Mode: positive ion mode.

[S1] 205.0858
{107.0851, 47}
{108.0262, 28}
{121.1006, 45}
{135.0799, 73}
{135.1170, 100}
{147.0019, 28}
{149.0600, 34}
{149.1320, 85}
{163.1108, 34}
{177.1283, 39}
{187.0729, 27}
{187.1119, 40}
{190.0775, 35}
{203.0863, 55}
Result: Tentative composition C12H13O3+. This spectrum alone may not be enough to confirm it. Elutes at 35.0 min.

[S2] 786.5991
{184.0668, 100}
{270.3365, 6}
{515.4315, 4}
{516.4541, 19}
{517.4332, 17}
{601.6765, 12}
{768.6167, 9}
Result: Tentative composition C44H85NO8P+. Some main peaks are unassigned, so the spectrum may be mixed. Elutes at 35.0 min.

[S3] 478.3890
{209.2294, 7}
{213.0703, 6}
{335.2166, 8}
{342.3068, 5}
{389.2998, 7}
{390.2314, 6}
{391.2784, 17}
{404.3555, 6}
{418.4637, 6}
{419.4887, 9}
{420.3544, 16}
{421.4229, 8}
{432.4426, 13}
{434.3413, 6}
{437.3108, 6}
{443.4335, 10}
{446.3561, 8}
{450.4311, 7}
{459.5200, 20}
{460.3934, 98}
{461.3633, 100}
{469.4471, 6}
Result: Tentative composition C29H52NO4+. Elutes at 35.0 min.

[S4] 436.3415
{391.3198, 100} "C25H43O3+ loss of CH3NO"
{418.4318, 11}
Result: [M+NH4]+ of C26H42O4; best candidate, uncertain: Maxacalcitol, C=C1C(=CC=C2CCCC3(C)C2CCC3C(C)OCCC(C)(C)O)CC(O)CC1O. Elutes at 35.2 min.
Ranked candidates for C26H42O4 [M+NH4]+: Maxacalcitol, C=C1C(=CC=C2CCCC3(C)C2CCC3C(C)OCCC(C)(C)O)CC(O)CC1O (61%); CC(=O)OC1CCC2(C)C(CCC3C2CCC2(C)C(C(C)CCC(=O)O)CCC32)C1 (4%); CC(C)(C)CCCCCCc1cc(CCCCCCC2(OC=O)CC2)cc(O)c1O (4%); CC(C)(C)CCCCCCc1cc(O)c(O)c(CCCCCCC2(OC=O)CC2)c1 (3%); none of these (28%)

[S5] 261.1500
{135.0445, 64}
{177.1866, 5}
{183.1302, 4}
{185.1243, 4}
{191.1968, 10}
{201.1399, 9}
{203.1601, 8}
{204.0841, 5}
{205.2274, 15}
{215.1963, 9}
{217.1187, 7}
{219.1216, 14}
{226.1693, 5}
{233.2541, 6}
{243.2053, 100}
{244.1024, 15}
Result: Ion formula C16H21O3+; adduct and structure open. This scan alone may not settle the call. Some main peaks are unassigned, so the spectrum may be mixed. Elutes at 35.3 min.

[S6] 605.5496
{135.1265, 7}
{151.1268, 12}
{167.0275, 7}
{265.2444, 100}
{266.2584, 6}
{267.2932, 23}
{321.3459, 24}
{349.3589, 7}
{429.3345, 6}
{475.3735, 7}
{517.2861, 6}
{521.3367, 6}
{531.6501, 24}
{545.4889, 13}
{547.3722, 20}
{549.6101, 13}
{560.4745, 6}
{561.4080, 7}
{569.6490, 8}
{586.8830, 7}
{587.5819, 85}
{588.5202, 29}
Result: Ion formula C39H73O4+; adduct and structure open. This scan alone may not settle the call. Elutes at 35.4 min.

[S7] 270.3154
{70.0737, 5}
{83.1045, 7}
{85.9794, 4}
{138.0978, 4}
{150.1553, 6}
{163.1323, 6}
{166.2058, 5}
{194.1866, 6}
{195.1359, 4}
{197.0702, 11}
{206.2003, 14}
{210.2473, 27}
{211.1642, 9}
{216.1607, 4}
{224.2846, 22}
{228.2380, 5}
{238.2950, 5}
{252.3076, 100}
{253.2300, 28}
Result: Tentative composition C18H40N+. Some main peaks are unassigned, so the spectrum may be mixed. Elutes at 35.4 min.

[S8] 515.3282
{347.1406, 15} "C19H24O4P+"
{403.2032, 100} "C23H32O4P+"
{459.2654, 55} "C27H40O4P+ loss of C4H8"
{515.3277, 18} "precursor"
Result: Likely formula C31H47O4P ([M+H]+, ion C31H48O4P+). Elutes at 35.5 min.

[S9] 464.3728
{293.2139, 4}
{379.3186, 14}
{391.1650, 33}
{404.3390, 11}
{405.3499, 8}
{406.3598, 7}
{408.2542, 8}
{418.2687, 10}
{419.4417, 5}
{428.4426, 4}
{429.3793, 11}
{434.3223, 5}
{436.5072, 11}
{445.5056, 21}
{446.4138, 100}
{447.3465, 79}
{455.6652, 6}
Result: Tentative composition C28H50NO4+. Elutes at 35.5 min.

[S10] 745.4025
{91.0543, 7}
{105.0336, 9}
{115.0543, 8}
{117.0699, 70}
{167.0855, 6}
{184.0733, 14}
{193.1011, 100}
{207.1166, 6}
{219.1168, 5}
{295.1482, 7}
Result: Fragments with one fitting formula: 117.0699 C9H9+, 115.0543 C9H7+, 91.0543 C7H7+. Formula candidates: C37H61O15+ 0.15. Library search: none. Elutes at 35.5 min.

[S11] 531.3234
{213.0309, 4} "C9H10O4P+"
{292.2018, 6}
{307.1090, 5} "C16H20O4P+"
{363.1652, 25}
{419.1978, 100} "C23H32O5P+"
{475.2601, 33} "C27H40O5P+ loss of C4H8"
Result: Tentative composition C31H48O5P+. Elutes at 35.7 min.

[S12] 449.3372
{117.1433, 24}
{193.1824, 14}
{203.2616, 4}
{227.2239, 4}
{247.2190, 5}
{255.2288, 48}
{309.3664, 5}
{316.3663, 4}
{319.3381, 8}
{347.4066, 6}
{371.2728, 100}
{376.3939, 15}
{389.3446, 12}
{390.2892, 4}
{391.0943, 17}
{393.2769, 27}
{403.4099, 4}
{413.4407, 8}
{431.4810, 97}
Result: Tentative composition C26H45N2O4+. This scan alone may not settle the call. Elutes at 35.8 min.

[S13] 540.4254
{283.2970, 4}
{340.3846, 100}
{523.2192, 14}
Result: Ion formula C31H58NO6+; adduct and structure open. This scan alone may not settle the call. Some main peaks are unassigned, so the spectrum may be mixed. Elutes at 35.9 min.

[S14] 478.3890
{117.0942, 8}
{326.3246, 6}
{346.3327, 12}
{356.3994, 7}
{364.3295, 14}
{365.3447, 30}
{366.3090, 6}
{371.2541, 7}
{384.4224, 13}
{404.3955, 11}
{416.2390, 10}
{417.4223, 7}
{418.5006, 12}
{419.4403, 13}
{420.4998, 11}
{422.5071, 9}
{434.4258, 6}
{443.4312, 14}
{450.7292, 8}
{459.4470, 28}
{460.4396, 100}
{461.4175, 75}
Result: Tentative composition C29H52NO4+. This scan alone may not settle the call. Elutes at 36.1 min.

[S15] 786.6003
{184.0031, 100}
{601.5948, 19} "C41H77O2+"
{727.5806, 5}
{768.5344, 10}
{769.5029, 7}
Result: Tentative composition C44H85NO8P+. This scan alone may not settle the call. Elutes at 36.1 min.

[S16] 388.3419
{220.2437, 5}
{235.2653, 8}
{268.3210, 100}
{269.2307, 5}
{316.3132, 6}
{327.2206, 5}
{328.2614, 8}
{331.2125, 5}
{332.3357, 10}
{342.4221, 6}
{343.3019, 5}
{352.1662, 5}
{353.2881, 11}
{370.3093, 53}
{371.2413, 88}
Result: Tentative composition C22H46NO4+. This scan alone may not settle the call. Elutes at 36.2 min.

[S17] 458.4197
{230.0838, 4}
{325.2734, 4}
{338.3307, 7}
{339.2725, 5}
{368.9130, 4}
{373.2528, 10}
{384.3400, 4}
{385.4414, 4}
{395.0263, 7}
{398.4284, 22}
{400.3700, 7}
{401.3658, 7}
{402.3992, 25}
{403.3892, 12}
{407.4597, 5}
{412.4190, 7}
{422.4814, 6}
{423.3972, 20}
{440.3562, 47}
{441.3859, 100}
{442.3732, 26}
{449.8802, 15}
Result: Tentative composition C27H56NO4+. This scan alone may not settle the call. Some main peaks are unassigned, so the spectrum may be mixed. Elutes at 36.2 min.

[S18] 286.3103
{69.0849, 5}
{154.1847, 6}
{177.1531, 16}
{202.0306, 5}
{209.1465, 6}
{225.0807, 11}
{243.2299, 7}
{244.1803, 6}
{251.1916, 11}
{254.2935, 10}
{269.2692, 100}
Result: Tentative composition C18H40NO+. This scan alone may not settle the call. Elutes at 36.2 min.

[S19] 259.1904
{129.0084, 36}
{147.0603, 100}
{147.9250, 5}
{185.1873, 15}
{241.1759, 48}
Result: Tentative composition C14H27O4+. This scan alone may not settle the call. Some main peaks are unassigned, so the spectrum may be mixed. Elutes at 36.3 min.

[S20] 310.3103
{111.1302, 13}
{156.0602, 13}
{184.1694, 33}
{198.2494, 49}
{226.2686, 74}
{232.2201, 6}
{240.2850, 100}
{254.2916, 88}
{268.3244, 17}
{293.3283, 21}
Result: Tentative composition C20H40NO+. This scan alone may not settle the call. Some main peaks are unassigned, so the spectrum may be mixed. Elutes at 36.3 min.

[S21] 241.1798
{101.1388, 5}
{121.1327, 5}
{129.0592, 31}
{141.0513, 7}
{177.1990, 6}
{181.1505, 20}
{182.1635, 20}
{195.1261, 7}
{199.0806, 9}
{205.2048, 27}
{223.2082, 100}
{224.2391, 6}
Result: Tentative composition C14H25O3+. Another ion of the same compound would help confirm this. Some main peaks are unassigned, so the spectrum may be mixed. Elutes at 36.3 min.

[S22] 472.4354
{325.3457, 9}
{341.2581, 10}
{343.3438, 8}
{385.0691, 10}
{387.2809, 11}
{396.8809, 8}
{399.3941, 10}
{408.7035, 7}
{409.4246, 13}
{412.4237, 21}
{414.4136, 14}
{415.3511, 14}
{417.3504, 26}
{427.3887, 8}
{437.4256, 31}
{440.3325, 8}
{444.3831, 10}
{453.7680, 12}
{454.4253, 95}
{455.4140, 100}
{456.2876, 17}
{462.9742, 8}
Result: Tentative composition C28H58NO4+. Elutes at 36.4 min.

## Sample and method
Sample origin: Homo sapiens
Acquired on: LTQ Orbitrap Velos
Treatment: icMERS-CoV infection
Time: 12 h
Method: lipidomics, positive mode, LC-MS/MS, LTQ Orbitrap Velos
Extract: MPLEx chloroform/methanol, lipid phase
Material: primary human airway epithelial cells
Title: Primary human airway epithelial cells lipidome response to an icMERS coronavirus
